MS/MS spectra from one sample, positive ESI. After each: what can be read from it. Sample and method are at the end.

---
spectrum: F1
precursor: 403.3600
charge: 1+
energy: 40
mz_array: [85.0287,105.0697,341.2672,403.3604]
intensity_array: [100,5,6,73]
By mass alone: 105.0697 C8H9+, 85.0287 C4H5O2+. Tentative formulas, best first: C24H51O2S+, score 0.11. tR 6.4 min.

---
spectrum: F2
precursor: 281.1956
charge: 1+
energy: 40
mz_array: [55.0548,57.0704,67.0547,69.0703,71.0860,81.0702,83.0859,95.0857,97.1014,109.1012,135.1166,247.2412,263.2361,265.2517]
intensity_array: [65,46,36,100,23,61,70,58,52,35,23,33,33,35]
Fragments: 83.0859 C6H11+, 69.0703 C5H9+. Tentative composition C13H29O6+. The spectrum may be mixed. tR 6.4 min.

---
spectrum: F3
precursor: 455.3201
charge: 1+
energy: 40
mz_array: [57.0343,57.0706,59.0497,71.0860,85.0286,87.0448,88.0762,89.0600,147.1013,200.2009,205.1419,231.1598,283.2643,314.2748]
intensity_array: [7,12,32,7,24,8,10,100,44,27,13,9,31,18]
Ion C22H47O9+, likely [M+H]+ of C22H46O9; structure open. Class: Organooxygen compounds. A better scan would help confirm this. tR 6.4 min.

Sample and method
Source: Homo sapiens
Mass spectrometer: Thermo Q Exactive HF-X Orbitrap
Run details: method: positive ion mode; strain: SNU-668 Erastin-resistant; material: gastric cancer cells; genotype: non-targeting control shRNA; treatment: Control; chromatography: Reversed phase; ACQUITY UPLC HSS T3 (100 x 2.1 mm, 1.8 µm)
Project: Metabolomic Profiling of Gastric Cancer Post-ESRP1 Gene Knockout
